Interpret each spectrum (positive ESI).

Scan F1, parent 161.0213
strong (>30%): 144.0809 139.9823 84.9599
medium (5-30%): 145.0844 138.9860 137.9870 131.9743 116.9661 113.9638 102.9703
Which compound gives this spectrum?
Likely inorganic or metal-containing ion. Estimated probability 0.80. tR 91 s.

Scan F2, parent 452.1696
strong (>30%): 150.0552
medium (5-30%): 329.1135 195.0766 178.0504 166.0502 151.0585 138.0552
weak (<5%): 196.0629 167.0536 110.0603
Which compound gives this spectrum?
By mass alone: 138.0552 C7H8NO2+. Candidate ion formulas, none certain: C17H30N3O9S+ (97% of fragment height). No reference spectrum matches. tR 93 s.

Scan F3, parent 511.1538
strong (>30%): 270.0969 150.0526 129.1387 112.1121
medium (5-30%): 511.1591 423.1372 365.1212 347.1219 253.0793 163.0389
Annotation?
By mass alone: 129.1387 C7H17N2+, 112.1121 C7H14N+. Candidate ion formulas, none certain: C26H27N2O7S+ (88% of fragment height). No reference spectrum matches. tR 106 s.

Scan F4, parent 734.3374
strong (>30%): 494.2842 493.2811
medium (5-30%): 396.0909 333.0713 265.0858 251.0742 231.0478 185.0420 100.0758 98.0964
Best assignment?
By mass alone: 100.0758 C5H10NO+, 98.0964 C6H12N+. No confident formula. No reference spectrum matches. tR 123 s.

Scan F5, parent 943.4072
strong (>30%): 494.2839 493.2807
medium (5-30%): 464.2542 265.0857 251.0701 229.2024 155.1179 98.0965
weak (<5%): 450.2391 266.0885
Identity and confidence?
By mass alone: 155.1179 C8H15N2O+, 98.0965 C6H12N+. No confident formula. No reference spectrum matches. tR 127 s.

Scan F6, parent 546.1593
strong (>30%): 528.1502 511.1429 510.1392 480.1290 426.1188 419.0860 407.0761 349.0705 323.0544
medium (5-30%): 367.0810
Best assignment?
Precursor loses H2O to 528.1502, 2 H2O to 510.1392. No confident formula. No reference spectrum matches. tR 131 s.

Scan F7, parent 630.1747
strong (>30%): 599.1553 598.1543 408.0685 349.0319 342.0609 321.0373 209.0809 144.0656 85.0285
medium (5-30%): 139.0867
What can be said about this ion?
By mass alone: 144.0656 C6H10NO3+, 139.0867 C7H11N2O+, 85.0285 C4H5O2+. No confident formula. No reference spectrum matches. tR 140 s.

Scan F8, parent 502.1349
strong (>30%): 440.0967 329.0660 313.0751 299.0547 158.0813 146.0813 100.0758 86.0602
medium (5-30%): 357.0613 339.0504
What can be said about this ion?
C24H24NO11+; most likely C24H23NO11 as [M+H]+. No structure assigned. Estimated probability 0.76. tR 150 s.
Peak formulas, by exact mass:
86.0602: C4H8NO+
100.0758: C5H10NO+
146.0813: C6H12NO3+
158.0813: C7H12NO3+
299.0547: C16H11O6+
313.0751: C10H17O11+
329.0660: C17H13O7+
339.0504: C18H11O7+
357.0613: C18H13O8+
440.0967: C22H18NO9+

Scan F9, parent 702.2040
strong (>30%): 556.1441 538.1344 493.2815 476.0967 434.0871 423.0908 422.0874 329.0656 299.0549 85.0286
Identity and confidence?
Best ion formula, uncertain: C33H36NO16+. Estimated probability 0.80. tR 157 s.
Peak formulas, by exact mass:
85.0286: C4H5O2+
299.0549: C16H11O6+
329.0656: C17H13O7+
422.0874: C22H16NO8+
434.0871: C23H16NO8+
476.0967: C25H18NO9+
538.1344: C27H24NO11+
556.1441: C27H26NO12+

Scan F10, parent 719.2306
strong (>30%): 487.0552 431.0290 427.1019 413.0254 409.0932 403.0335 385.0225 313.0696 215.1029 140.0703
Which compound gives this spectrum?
Ion formula C33H39N2O16+; adduct and structure open. This ion alone may not settle the call. Estimated probability 0.90. tR 162 s.
Peak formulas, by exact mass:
140.0703: C7H10NO2+
215.1029: C9H15N2O4+
313.0696: C17H13O6+
427.1019: C22H19O9+

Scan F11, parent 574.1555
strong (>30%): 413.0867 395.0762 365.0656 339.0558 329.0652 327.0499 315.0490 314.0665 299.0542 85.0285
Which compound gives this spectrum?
Best ion formula, uncertain: C27H28NO13+. Estimated probability 0.83. tR 171 s.
Peak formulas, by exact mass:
85.0285: C4H5O2+
299.0542: C16H11O6+
314.0665: C16H12NO6+
315.0490: C16H11O7+
327.0499: C17H11O7+
329.0652: C17H13O7+
339.0558: C11H15O12+
365.0656: C20H13O7+
395.0762: C21H15O8+
413.0867: C21H17O9+

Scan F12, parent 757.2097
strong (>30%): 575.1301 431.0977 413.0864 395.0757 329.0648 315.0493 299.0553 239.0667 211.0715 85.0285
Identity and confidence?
By mass alone: 85.0285 C4H5O2+. Candidate ion formulas, none certain: C32H41N2O17S+ (100% of fragment height). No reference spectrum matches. tR 171 s.

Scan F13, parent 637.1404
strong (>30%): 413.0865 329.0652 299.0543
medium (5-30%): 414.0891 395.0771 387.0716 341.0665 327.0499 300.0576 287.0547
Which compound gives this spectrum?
C28H29O17+; most likely C28H28O17 as [M+H]+. No structure assigned. Estimated probability 0.73. tR 178 s.
Peak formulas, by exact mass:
287.0547: C15H11O6+
299.0543: C16H11O6+
327.0499: C17H11O7+
329.0652: C17H13O7+
341.0665: C18H13O7+
387.0716: C19H15O9+
395.0771: C21H15O8+
413.0865: C21H17O9+

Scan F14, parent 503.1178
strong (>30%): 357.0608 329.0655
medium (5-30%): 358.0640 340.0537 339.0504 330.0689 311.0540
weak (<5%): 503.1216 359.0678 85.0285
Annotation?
C24H23O12+; most likely C24H22O12 as [M+H]+. No structure assigned. Estimated probability 0.84. tR 182 s.
Peak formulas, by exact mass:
85.0285: C4H5O2+
311.0540: C17H11O6+
329.0655: C17H13O7+
339.0504: C18H11O7+
357.0608: C18H13O8+
503.1216: C24H23O12+ (precursor)

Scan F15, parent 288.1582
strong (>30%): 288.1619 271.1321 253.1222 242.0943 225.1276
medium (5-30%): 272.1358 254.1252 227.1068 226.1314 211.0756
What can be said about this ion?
Best ion formula, uncertain: C17H22NO3+. Estimated probability 0.80. tR 188 s.
Peak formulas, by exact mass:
211.0756: C14H11O2+
225.1276: C16H17O+
227.1068: C15H15O2+
242.0943: C15H14O3+•
253.1222: C17H17O2+
271.1321: C17H19O3+
288.1619: C17H22NO3+ (precursor)

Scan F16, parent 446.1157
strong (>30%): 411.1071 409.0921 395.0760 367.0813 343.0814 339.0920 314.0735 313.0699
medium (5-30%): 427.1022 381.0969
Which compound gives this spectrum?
Best ion formula, uncertain: C22H21O10+. What was isolated is the M+1 isotope of that ion. Estimated probability 0.74. tR 189 s.

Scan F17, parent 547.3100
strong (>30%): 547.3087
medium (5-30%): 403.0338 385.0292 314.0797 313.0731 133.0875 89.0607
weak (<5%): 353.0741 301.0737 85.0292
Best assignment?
By mass alone: 85.0292 C4H5O2+. No confident formula. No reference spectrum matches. tR 191 s.

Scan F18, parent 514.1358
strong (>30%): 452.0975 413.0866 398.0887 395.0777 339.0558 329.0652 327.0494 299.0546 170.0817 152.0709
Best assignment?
By mass alone: 170.0817 C8H12NO3+, 152.0709 C8H10NO2+. Candidate ion formulas, none certain: C20H29NNaO11S+ (96% of fragment height). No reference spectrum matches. tR 191 s.

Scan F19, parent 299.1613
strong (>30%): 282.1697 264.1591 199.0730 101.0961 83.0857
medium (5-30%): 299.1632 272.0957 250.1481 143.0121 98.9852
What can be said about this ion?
Likely Bis(2-butoxyethyl) hydrogen phosphate, CCCCOCCOP(=O)(O)OCCOCCCC or a close isomer (C12H27O6P, [M+H]+). Likely class: Organic phosphoric acids and derivatives. Estimated probability 0.75. tR 192 s.
Candidates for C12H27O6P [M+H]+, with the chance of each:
Bis(2-butoxyethyl) hydrogen phosphate, CCCCOCCOP(=O)(O)OCCOCCCC, p=0.43
bis(3-propoxypropyl) hydrogen phosphate, CCCOCCCOP(=O)(O)OCCCOCCC, p=0.08
bis(1-butoxyethyl) hydrogen phosphate, CCCCOC(C)OP(=O)(O)OC(C)OCCCC, p=0.04
something else, p=0.45
Peak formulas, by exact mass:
83.0857: C6H11+
98.9852: H4O4P+
101.0961: C6H13O+
199.0730: C6H16O5P+
299.1632: C12H28O6P+ (precursor)

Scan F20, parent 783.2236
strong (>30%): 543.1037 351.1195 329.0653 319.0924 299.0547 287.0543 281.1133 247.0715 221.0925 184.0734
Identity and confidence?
No confident formula. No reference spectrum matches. tR 193 s.

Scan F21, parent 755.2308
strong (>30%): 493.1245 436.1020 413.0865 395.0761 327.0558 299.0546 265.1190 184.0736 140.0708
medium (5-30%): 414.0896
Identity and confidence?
By mass alone: 140.0708 C7H10NO2+. Candidate ion formulas, none certain: C36H39N2O16+ (100% of fragment height). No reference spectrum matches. tR 193 s.

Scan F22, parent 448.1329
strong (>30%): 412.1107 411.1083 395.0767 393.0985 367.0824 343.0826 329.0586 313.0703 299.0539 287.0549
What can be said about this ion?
Best ion formula, uncertain: C22H23O10+. What was isolated is the M+1 isotope of that ion. Estimated probability 0.71. tR 198 s.

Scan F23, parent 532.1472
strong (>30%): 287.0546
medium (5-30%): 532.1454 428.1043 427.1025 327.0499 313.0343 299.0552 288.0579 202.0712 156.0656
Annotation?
By mass alone: 156.0656 C7H10NO3+. No confident formula. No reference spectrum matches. tR 200 s.

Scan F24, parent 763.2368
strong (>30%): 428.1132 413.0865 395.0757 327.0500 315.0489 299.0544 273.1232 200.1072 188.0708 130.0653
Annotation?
By mass alone: 130.0653 C9H8N+. Commonly read as 130.0653 (indole methylene), though other structures fit. No confident formula. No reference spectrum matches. tR 211 s.

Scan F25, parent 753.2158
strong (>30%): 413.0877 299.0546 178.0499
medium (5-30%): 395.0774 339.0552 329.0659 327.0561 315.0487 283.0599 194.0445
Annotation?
Candidate ion formulas, none certain: C36H37N2O16+ (96% of fragment height). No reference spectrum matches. tR 217 s.

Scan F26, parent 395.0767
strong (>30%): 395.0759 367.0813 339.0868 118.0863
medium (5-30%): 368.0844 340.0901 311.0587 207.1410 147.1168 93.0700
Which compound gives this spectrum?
Precursor loses CO to 367.0813. By mass alone: 147.1168 C11H15+, 118.0863 C5H12NO2+, 93.0700 C7H9+. No confident formula. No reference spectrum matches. tR 229 s.

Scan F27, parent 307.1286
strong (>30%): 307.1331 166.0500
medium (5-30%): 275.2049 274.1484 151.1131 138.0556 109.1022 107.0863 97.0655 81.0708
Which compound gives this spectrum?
By mass alone: 138.0556 C7H8NO2+, 107.0863 C8H11+, 97.0655 C6H9O+. No confident formula. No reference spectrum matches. tR 239 s.

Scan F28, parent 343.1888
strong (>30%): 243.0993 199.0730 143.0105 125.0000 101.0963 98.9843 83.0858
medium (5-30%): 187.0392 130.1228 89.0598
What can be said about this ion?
Tentatively bis(2-butoxyethyl) 2-hydroxyethyl phosphate, CCCCOCCOP(=O)(OCCO)OCCOCCCC (C14H31O7P, [M+H]+). Likely class: Organic phosphoric acids and derivatives. Estimated probability 0.61. tR 244 s.
Candidates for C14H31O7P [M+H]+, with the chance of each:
bis(2-butoxyethyl) 2-hydroxyethyl phosphate, CCCCOCCOP(=O)(OCCO)OCCOCCCC, p=0.61
CCCCOCCOCCOP(=O)(O)OCCOCCCC (in silico), p=0.05
something else, p=0.34
Peak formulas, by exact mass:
83.0858: C6H11+
89.0598: C4H9O2+
98.9843: H4O4P+
101.0963: C6H13O+
125.0000: C2H6O4P+
143.0105: C2H8O5P+
199.0730: C6H16O5P+
243.0993: C8H20O6P+

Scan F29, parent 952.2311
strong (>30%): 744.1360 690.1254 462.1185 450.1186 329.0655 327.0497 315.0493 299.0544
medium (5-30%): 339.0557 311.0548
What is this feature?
No confident formula. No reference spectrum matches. tR 250 s.

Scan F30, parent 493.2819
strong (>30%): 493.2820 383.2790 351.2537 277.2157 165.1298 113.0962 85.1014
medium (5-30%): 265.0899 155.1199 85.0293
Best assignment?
C28H37N4O4+; most likely C28H36N4O4 as [M+H]+. No structure assigned. A better scan would help confirm this. Estimated probability 0.84. tR 272 s.
Candidates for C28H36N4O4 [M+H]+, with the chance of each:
O=C1C2c3cc(ccc3OC2c2ccc(O)cc2)C2CC(O)=NCCCN1CCCCNCCCN2, p=0.28
O=C1CC2NCCCNCCCCN(CCCN1)C(=O)C=Cc1ccc(O)c(c1)Oc1ccc2cc1, p=0.10
O=C1CC2NCCCNCCCCN(CCCN1)C(=O)C1c3c(cccc32)OC1c1ccc(O)cc1, p=0.09
O=C1CC2NCCCCNCCCN(CCCN1)C(=O)C1c3cc2ccc3OC1c1ccc(O)cc1, p=0.05
something else, p=0.48
Peak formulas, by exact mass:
85.0293: C4H5O2+
85.1014: C6H13+
113.0962: C7H13O+
265.0899: C20H11N+•
277.2157: C18H29O2+
493.2820: C28H37N4O4+ (precursor)

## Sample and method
Source: Zea mays
Instrument: Q-Exactive
Preparation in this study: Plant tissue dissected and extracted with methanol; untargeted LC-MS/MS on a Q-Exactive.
Treatment: untreated control
Material: corn plant tissue
Extract: methanol
Dataset: Corn-Bacillus Interaction V
Keywords: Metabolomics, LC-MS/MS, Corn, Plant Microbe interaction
